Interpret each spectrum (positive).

{"spectrum_id": 1, "selected_ion_mz": 130.0865, "precursor_charge": "1+", "mzs": [56.0489, 70.0645, 74.0229, 84.0441, 84.0807, 85.0482, 85.0828, 87.0564, 90.0542, 102.0537, 130.0868], "intensities": [12, 5, 6, 100, 84, 5, 4, 5, 46, 3, 7], "annotation": ["C3H6N+ (C3H6O2 lost)", "C4H8N+ (C2H4O2 lost)", "C2H4NO2+ (C4H8 lost)", "C4H6NO+ (C2H6O lost)", "C5H10N+ (CH2O2 lost)", "", "", "", "C3H8NO2+ (C3H4 lost)", "", "C6H12NO2+ (precursor)"]}
Assignment: [M+H]+ of C6H11NO2; best candidate, uncertain: Pipecolic acid, O=C(O)C1CCCCN1. Class: Carboxylic acids and derivatives. Eluted at 1.6 min.
Possible structures for C6H11NO2 [M+H]+ (probability): Pipecolic acid, O=C(O)C1CCCCN1: 0.67 | none of these: 0.33

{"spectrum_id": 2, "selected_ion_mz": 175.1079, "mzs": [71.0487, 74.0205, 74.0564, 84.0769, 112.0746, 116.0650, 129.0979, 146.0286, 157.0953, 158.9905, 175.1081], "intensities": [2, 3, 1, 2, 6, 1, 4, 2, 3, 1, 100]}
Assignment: Likely formula C7H14N2O3 ([M+H]+, ion C7H15N2O3+). Eluted at 1.5 min.

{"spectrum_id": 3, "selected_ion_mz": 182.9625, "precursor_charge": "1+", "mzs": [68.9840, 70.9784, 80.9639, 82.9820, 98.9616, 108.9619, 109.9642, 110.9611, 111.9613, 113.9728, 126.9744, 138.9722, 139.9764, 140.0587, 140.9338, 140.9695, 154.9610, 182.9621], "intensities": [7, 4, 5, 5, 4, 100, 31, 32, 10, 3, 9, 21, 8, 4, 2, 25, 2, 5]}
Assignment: Likely inorganic or metal-containing ion. Eluted at 1.0 min.

{"spectrum_id": 4, "selected_ion_mz": 177.0396, "mzs": [57.0348, 69.0291, 85.0289, 95.0098, 97.0303, 112.0711, 113.0223, 123.0043, 129.0187, 141.0187, 142.0236, 159.0308, 177.0403], "intensities": [4, 2, 5, 5, 3, 2, 3, 1, 11, 36, 10, 6, 100], "annotation": ["", "", "C4H5O2+ (C2H4O4 lost)", "", "", "", "C5H5O3+ (CH2O2 + H2O lost)", "", "C5H5O4+ (CH4O2 lost)", "C6H5O4+ (2 H2O lost)", "", "", "C6H9O6+ (precursor)"]}
Assignment: [M+H]+ of C6H8O6, probably Ascorbic acid, O=C1OC(C(O)CO)C(O)=C1O. Class: Dihydrofurans. A better scan would help confirm this. Eluted at 1.5 min.
Possible structures for C6H8O6 [M+H]+ (probability): Ascorbic acid, O=C1OC(C(O)CO)C(O)=C1O: 0.79 | 3,4,5-trihydroxy-2-(hydroxymethyl)-2,3-dihydropyran-6-one, O=C1OC(CO)C(O)C(O)=C1O: 0.03 | none of these: 0.18

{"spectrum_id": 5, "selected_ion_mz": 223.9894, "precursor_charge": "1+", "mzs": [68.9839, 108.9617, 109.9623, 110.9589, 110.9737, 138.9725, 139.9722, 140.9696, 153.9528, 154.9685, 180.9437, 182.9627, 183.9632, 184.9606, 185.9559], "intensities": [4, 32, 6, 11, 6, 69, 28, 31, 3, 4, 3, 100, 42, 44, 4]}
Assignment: Likely inorganic or metal-containing ion. Eluted at 1.0 min.

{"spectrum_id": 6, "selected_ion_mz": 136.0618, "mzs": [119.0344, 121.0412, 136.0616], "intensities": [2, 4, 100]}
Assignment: Composition C5H6N5+; not identified further. A better scan would help confirm this. Eluted at 1.9 min.

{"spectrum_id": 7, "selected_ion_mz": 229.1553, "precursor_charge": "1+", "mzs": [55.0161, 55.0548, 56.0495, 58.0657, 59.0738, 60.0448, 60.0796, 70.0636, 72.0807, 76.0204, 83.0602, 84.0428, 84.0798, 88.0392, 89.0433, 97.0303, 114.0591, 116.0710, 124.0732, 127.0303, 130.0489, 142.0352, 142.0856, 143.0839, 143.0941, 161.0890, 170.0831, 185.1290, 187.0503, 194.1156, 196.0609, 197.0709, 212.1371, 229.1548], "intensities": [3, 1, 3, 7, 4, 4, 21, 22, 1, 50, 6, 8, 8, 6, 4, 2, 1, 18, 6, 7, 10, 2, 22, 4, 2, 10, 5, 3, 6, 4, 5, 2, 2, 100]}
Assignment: Ion formula probably C11H21N2O3+. A better scan would help confirm this. Eluted at 2.0 min.

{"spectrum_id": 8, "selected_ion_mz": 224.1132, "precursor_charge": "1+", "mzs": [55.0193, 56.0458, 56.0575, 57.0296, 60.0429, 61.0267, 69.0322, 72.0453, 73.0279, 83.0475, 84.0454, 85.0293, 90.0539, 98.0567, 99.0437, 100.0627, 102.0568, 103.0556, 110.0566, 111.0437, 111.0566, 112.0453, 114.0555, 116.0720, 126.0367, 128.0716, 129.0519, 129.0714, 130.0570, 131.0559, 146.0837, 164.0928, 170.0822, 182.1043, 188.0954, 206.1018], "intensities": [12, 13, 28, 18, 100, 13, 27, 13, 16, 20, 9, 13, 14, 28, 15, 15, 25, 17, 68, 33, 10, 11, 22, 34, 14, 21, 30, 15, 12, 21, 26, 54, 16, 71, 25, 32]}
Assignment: Composition C8H18NO6+; not identified further. A better scan would help confirm this. Eluted at 1.4 min.

{"spectrum_id": 9, "selected_ion_mz": 184.0736, "mzs": [60.0799, 86.0934, 184.0724], "intensities": [3, 2, 100], "annotation": ["C3H10N+ (C2H5O4P lost)", "", "C5H15NO4P+ (precursor)"]}
Assignment: Composition C5H15NO4P+; not identified further. A better scan would help confirm this. Eluted at 1.5 min.

{"spectrum_id": 10, "selected_ion_mz": 141.0186, "precursor_charge": "1+", "mzs": [55.0186, 57.0322, 58.0631, 59.0102, 67.0178, 69.0330, 71.0117, 81.0431, 82.0457, 82.0622, 84.0451, 84.0784, 85.0288, 95.0128, 95.0555, 96.0138, 97.0269, 97.0745, 98.0555, 98.0979, 111.0428, 113.0224, 123.0569], "intensities": [7, 16, 21, 7, 10, 15, 17, 18, 6, 5, 7, 15, 23, 100, 4, 9, 10, 9, 23, 6, 8, 7, 36], "annotation": ["C3H3O+ (C3H2O3 lost)", "", "", "", "C4H3O+ (C2H2O3 lost)", "C4H5O+ (C2O3 lost)", "C3H3O2+ (C3H2O2 lost)", "", "", "", "", "", "C4H5O2+ (C2O2 lost)", "C5H3O2+ (CH2O2 lost)", "", "", "", "", "", "", "", "C5H5O3+ (CO lost)", ""]}
Assignment: Composition C6H5O4+; not identified further. A better scan would help confirm this. Eluted at 1.7 min.
Possible structures for C6H4O4 [M+H]+ (probability): 3,5-dihydroxycyclohexa-3,5-diene-1,2-dione, O=C1C=C(O)C=C(O)C1=O: 0.19 | 3-(oxiran-2-yl)furan-2,5-dione, O=C1C=C(C2CO2)C(=O)O1: 0.09 | 2-(5-oxofuran-2-ylidene)acetic acid, O=C(O)C=C1C=CC(=O)O1: 0.03 | none of these: 0.69

{"spectrum_id": 11, "selected_ion_mz": 251.0705, "precursor_charge": "1+", "mzs": [57.0308, 76.0201, 76.0375, 78.0141, 84.0431, 85.0517, 100.0143, 102.0532, 105.0003, 122.0269, 130.0495, 142.0318, 144.0394, 156.0213, 160.0188, 178.0467, 187.0244, 188.0359, 216.0325, 217.0159, 234.0472], "intensities": [4, 9, 6, 3, 100, 5, 3, 5, 16, 29, 61, 13, 6, 4, 3, 4, 4, 14, 3, 3, 4], "annotation": ["", "", "", "", "", "", "", "", "C3H5O2S+ (C5H10N2O3 lost)", "C3H8NO2S+ (C5H7NO3 lost)", "C5H8NO3+ (C3H7NO2S lost)", "C6H8NOS+ (C2H7NO4 lost)", "", "", "", "", "", "", "", "", ""]}
Assignment: Composition C8H15N2O5S+; not identified further. Class: Carboxylic acids and derivatives. A better scan would help confirm this. Eluted at 1.7 min.

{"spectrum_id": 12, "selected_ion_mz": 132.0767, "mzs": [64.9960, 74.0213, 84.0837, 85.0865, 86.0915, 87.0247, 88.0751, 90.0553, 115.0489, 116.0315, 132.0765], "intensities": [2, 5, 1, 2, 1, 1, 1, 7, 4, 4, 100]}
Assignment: Likely formula C4H9N3O2 ([M+H]+, ion C4H10N3O2+). Eluted at 1.8 min.

{"spectrum_id": 13, "selected_ion_mz": 186.1128, "precursor_charge": "1+", "mzs": [67.0548, 82.0622, 84.0419, 84.0803, 87.0539, 97.0269, 113.0585, 114.0333, 115.0488, 122.0874, 126.0912, 128.0692, 130.0476, 130.0837, 140.0834, 143.1165, 147.1133, 150.0927, 168.1006, 169.1063, 186.1135], "intensities": [7, 3, 2, 96, 2, 3, 4, 3, 3, 3, 100, 3, 4, 7, 3, 2, 2, 7, 9, 2, 68], "annotation": ["C5H7+ (C4H9NO3 lost)", "", "", "C5H10N+ (C4H6O3 lost)", "", "", "", "", "", "", "C7H12NO+ (C2H4O2 lost)", "", "", "", "", "", "", "", "C9H14NO2+ (H2O lost)", "", "C9H16NO3+ (precursor)"]}
Assignment: Likely formula C9H15NO3 ([M+H]+, ion C9H16NO3+). Eluted at 1.9 min.

{"spectrum_id": 14, "selected_ion_mz": 192.0330, "mzs": [72.0482, 74.0623, 86.9826, 88.0393, 97.0274, 100.0178, 146.0261, 147.0290, 148.0243, 158.0301, 175.0098, 176.0382, 192.0329], "intensities": [1, 1, 1, 3, 3, 3, 32, 3, 5, 3, 1, 4, 100], "annotation": ["", "", "", "C3H6NO2+ (C3H4O2S lost)", "C5H5O2+ (CH5NO2S lost)", "", "C5H8NO2S+ (CH2O2 lost)", "", "", "", "", "", "C6H10NO4S+ (precursor)"]}
Assignment: Likely formula C6H9NO4S ([M+H]+, ion C6H10NO4S+). Class: Carboxylic acids and derivatives. A better scan would help confirm this. Eluted at 1.4 min.
Possible structures for C6H9NO4S [M+H]+ (probability): 2-methyl-1,3-thiazolidine-2,4-dicarboxylic acid, CC1(C(=O)O)NC(C(=O)O)CS1: 0.45 | 2-(carboxymethyl)-1,3-thiazolidine-4-carboxylic acid, O=C(O)CC1NC(C(=O)O)CS1: 0.07 | 2-methyl-1,3-thiazolidine-2,5-dicarboxylic acid, CC1(C(=O)O)NCC(C(=O)O)S1: 0.05 | thiomorpholine-3,5-dicarboxylic acid, O=C(O)C1CSCC(C(=O)O)N1: 0.04 | none of these: 0.39

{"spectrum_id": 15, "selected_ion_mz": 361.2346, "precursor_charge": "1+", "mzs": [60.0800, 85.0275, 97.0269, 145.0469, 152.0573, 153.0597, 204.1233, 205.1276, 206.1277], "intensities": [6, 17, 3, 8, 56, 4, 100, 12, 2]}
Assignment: Fragments with one fitting formula: 85.0275 C4H5O2+, 60.0800 C3H10N+. Eluted at 1.9 min.

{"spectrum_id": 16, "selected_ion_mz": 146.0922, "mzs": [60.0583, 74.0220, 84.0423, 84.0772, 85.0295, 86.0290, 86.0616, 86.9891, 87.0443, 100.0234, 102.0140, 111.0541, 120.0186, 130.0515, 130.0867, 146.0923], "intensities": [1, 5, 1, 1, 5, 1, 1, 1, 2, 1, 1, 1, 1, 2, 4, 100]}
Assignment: Composition C5H12N3O2+; not identified further. A better scan would help confirm this. Eluted at 1.9 min.

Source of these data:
Species: Homo sapiens
Instrument: 6545 Q-TOF LC/MS
Material: lung cancer cell lysate
Strain: A549
Dataset: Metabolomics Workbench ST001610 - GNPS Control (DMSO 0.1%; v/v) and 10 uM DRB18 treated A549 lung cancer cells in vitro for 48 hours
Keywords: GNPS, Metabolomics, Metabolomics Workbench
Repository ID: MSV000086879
